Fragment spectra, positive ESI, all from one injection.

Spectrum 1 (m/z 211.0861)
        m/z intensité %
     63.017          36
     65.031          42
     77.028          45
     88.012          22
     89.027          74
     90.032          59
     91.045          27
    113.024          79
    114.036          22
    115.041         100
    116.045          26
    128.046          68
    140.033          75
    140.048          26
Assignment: Ion formula probably C13H11N2O+. A better scan would help confirm this. Some main peaks are unassigned, so the spectrum may be mixed. Retention time: 116 s.

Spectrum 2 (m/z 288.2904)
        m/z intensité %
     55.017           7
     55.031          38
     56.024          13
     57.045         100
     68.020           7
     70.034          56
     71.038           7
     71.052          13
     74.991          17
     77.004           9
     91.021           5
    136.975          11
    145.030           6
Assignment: Ion formula probably C17H38NO2+. A better scan would help confirm this. Some main peaks are unassigned, so the spectrum may be mixed. Retention time: 118 s.

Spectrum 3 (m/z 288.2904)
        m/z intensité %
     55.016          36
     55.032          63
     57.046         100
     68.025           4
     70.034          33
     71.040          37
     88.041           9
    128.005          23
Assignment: Ion formula probably C17H38NO2+. A better scan would help confirm this. Some main peaks are unassigned, so the spectrum may be mixed. Retention time: 118 s.

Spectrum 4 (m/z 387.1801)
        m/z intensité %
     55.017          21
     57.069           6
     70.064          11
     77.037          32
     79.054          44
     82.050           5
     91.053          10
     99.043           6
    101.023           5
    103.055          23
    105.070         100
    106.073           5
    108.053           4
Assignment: Fragments with one fitting formula: 105.070 C8H9+, 103.055 C8H7+, 70.064 C4H8N+, 57.069 C4H9+, 55.017 C3H3O+. Retention time: 122 s.

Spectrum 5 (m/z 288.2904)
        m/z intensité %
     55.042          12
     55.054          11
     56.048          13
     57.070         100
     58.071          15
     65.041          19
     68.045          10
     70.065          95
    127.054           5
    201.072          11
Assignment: Ion formula probably C17H38NO2+. Likely class: Fatty Acyls. A better scan would help confirm this. Retention time: 123 s.
Fragment ions: m/z 55.054 C4H7+; m/z 57.070 C4H9+

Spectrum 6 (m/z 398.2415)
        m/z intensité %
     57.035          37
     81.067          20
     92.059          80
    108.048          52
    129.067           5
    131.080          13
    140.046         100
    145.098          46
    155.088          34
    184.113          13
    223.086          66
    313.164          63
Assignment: Likely formula C21H33N3O3 ([M+Na]+, ion C21H33N3NaO3+). Another ion of the same compound would help confirm this. Retention time: 123 s.
Fragment ions: m/z 131.080 C5H11N2O2+

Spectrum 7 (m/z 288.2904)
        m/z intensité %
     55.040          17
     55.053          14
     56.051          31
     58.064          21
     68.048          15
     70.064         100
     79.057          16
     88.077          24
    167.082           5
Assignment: Ion formula probably C17H38NO2+. Retention time: 123 s.
Fragment ions: m/z 55.053 C4H7+

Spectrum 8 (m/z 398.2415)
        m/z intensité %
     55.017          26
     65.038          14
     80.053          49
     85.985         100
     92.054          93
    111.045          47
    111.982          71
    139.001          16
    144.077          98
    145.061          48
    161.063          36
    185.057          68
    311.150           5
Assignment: Likely formula C21H33N3O3 ([M+Na]+, ion C21H33N3NaO3+). Another ion of the same compound would help confirm this. Retention time: 124 s.
Fragment ions: m/z 55.017 C3H3O+; m/z 65.038 C5H5+; m/z 111.045 C6H7O2+; m/z 185.057 C10H10NaO2+

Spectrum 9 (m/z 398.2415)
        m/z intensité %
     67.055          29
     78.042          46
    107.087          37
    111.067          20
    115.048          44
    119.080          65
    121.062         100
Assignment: Ion formula probably C21H33N3NaO3+. Another ion of the same compound would help confirm this. Retention time: 124 s.
Fragment ions: m/z 67.055 C5H7+; m/z 115.048 C2H8N2NaO2+; m/z 119.080 C4H11N2O2+

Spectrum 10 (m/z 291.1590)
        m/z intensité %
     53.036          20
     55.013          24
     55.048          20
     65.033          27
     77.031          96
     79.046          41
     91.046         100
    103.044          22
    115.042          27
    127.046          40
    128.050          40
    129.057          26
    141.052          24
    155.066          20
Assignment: Ion formula probably C17H23O4+. A better scan would help confirm this. Some main peaks are unassigned, so the spectrum may be mixed. Retention time: 125 s.

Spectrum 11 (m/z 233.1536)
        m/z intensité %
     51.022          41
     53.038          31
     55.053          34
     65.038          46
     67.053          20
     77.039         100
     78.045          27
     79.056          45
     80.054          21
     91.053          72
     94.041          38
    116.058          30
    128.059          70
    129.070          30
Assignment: Ion formula probably C15H21O2+. Retention time: 128 s.
Fragment ions: m/z 51.022 C4H3+ loss of C11H18O2; m/z 53.038 C4H5+ loss of C11H16O2; m/z 55.053 C4H7+ loss of C11H14O2; m/z 65.038 C5H5+ loss of C10H16O2; m/z 67.053 C5H7+ loss of C10H14O2; m/z 77.039 C6H5+ loss of C9H16O2; m/z 91.053 C7H7+ loss of C8H14O2; m/z 129.070 C10H9+ loss of C5H12O2

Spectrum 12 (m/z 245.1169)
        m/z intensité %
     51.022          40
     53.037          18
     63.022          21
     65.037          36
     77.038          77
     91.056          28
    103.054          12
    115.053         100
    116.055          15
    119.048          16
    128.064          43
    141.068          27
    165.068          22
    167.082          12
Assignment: Ion formula probably C15H17O3+. Retention time: 131 s.
Fragment ions: m/z 51.022 C4H3+ loss of C11H14O3; m/z 53.037 C4H5+ loss of C11H12O3; m/z 63.022 C5H3+ loss of C10H14O3; m/z 65.037 C5H5+ loss of C10H12O3; m/z 77.038 C6H5+ loss of C9H12O3; m/z 103.054 C8H7+ loss of C7H10O3; m/z 115.053 C9H7+ loss of C6H10O3; m/z 119.048 C8H7O+ loss of C7H10O2; m/z 165.068 C13H9+ loss of C2H8O3

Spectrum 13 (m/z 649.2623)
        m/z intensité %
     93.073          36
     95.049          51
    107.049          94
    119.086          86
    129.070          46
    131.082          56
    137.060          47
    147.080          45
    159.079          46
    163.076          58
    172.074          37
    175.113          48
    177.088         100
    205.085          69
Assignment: Fragments with one fitting formula: 129.070 C10H9+, 119.086 C9H11+. Retention time: 131 s.

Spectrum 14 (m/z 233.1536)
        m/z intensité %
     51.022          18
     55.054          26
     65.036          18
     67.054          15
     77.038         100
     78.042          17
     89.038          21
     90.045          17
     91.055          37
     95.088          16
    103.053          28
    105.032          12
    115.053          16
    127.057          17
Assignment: Likely formula C15H20O2 ([M+H]+, ion C15H21O2+). Retention time: 132 s.
Fragment ions: m/z 51.022 C4H3+ loss of C11H18O2; m/z 55.054 C4H7+ loss of C11H14O2; m/z 67.054 C5H7+ loss of C10H14O2; m/z 77.038 C6H5+ loss of C9H16O2; m/z 89.038 C7H5+ loss of C8H16O2; m/z 91.055 C7H7+ loss of C8H14O2; m/z 103.053 C8H7+ loss of C7H14O2; m/z 105.032 C7H5O+ loss of C8H16O; m/z 115.053 C9H7+ loss of C6H14O2

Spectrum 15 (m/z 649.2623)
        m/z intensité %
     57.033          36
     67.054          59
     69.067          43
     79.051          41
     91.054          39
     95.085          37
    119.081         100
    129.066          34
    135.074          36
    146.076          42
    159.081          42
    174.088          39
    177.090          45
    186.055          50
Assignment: Fragments with one fitting formula: 57.033 C3H5O+. Retention time: 132 s.

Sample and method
Organism: Antarctic bacteria
Acquired on: Agilent QTOF
Preparation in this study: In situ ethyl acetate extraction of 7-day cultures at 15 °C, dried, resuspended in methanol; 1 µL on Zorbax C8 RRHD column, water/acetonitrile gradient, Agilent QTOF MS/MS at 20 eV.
Medium: ISP2
Data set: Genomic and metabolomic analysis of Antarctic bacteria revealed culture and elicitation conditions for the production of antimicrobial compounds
Tags: Metabolome, Antarctic, Bacteria
